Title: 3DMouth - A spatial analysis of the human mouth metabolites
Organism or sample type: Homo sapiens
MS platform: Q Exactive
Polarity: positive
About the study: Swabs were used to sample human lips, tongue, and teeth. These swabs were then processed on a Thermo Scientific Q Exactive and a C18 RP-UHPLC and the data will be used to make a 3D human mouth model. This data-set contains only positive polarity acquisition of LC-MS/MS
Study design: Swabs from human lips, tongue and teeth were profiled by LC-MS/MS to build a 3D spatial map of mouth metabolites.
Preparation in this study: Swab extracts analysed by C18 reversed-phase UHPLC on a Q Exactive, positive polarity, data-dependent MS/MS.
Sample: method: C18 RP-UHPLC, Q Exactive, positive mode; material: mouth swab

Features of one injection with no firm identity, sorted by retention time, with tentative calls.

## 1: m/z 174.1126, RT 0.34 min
174.1123 (999, C8H16NO3+ precursor), 100.0760 (204, C5H10NO+ loss of C3H6O2), 114.0915 (196, C6H12NO+ loss of C2H4O2), 116.0707 (161, C5H10NO2+ loss of C3H6O), 115.0997 (81), 130.0973 (63), 158.0922 (55), 146.0811 (23, C6H12NO3+ loss of C2H4), 112.0871 (18), 159.0764 (16), 157.1084 (13), 113.0711 (12), 84.9602 (12), 130.0865 (11, C6H12NO2+ loss of C2H4O), 128.1432 (10), 112.0759 (9, C6H10NO+ loss of C2H6O2), 165.0070 (8), 100.9912 (8)
Identity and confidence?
C8H16NO3+; most likely C8H15NO3 as [M+H]+. No structure assigned.
Structure candidates for C8H15NO3 [M+H]+, most likely first: CC(=O)CC(C)NC(C)C(=O)O, p=0.13 | other, p=0.87

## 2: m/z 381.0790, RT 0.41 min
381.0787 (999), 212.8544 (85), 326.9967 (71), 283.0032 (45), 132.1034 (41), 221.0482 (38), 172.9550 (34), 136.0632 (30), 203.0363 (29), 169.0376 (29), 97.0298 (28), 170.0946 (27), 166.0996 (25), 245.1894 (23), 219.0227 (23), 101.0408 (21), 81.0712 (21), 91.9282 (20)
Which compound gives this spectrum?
Likely inorganic or metal-containing ion. This scan alone may not settle the call.

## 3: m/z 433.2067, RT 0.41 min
155.0701 (999), 433.2063 (342, C20H33O10+ precursor), 173.0807 (221, C8H13O4+), 217.1068 (165, C10H17O5+), 111.0443 (127, C6H7O2+), 156.0734 (101), 389.1802 (81, C18H29O9+ loss of C2H4O), 83.0496 (64, C5H7O+), 129.0546 (64, C6H9O3+), 127.0753 (44, C7H11O2+), 261.1328 (25), 174.0842 (24), 101.0600 (23), 113.0599 (23), 390.1837 (21)
What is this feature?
Tentatively 1,4,7,14,17,20-hexaoxacyclohexacosane-8,13,21,26-tetrone, O=C1CCCCC(=O)OCCOCCOC(=O)CCCCC(=O)OCCOCCO1 (C20H32O10, [M+H]+).
Structure candidates for C20H32O10 [M+H]+, most likely first: 1,4,7,14,17,20-hexaoxacyclohexacosane-8,13,21,26-tetrone, O=C1CCCCC(=O)OCCOCCOC(=O)CCCCC(=O)OCCOCCO1, p=0.67 | other, p=0.33

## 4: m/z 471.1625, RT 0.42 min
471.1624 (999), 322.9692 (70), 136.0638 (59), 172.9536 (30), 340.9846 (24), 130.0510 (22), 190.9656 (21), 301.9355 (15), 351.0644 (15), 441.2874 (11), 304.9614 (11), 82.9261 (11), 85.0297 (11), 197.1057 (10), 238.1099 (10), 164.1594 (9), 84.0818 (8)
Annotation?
Low-mass fragments fit 85.0297 C4H5O2+, 84.0818 C5H10N+.

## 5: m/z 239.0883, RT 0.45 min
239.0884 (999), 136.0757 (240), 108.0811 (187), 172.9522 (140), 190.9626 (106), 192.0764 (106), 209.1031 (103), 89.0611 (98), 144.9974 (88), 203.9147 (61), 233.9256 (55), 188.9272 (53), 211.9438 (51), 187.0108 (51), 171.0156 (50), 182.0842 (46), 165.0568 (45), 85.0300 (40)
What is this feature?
Low-mass fragments fit 108.0811 C7H10N+, 89.0611 C4H9O2+, 85.0300 C4H5O2+. Often a marker: 89.0611 (polyethylene glycol unit); isomers are possible.

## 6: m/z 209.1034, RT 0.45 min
192.0766 (999, C9H10N3O2+ loss of NH3), 193.0971 (512), 175.0864 (280), 149.0708 (217, C8H9N2O+ loss of CH4N2O), 175.0502 (167), 193.0798 (109), 209.1032 (88, C9H13N4O2+ precursor), 194.1005 (28), 160.0628 (25), 147.0552 (25), 167.1177 (22)
Best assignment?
C9H13N4O2+; most likely C9H12N4O2 as [M+H]+. No structure assigned.
Structure candidates for C9H12N4O2 [M+H]+, most likely first: [3-(carbamoylamino)-4-methylphenyl]urea, Cc1ccc(NC(N)=O)cc1NC(N)=O, p=0.41 | [3-(carbamoylamino)-2-methylphenyl]urea, Cc1c(NC(N)=O)cccc1NC(N)=O, p=0.03 | other, p=0.56

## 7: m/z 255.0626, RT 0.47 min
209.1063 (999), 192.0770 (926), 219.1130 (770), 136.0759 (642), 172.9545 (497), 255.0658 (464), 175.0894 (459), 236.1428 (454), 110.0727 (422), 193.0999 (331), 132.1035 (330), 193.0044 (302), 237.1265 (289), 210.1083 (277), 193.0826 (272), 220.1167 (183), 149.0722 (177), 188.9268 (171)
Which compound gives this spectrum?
Tentative composition C10H16KO5+. This ion alone may not settle the call. Some main peaks are unassigned, so the spectrum may be mixed.

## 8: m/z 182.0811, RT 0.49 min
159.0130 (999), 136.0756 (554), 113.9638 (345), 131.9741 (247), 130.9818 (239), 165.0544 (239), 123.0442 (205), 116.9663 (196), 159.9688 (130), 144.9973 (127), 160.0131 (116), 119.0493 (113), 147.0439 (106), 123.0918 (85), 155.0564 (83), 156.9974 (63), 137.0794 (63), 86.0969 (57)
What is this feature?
Composition C9H12NO3+; not identified further. Some main peaks are unassigned, so the spectrum may be mixed.
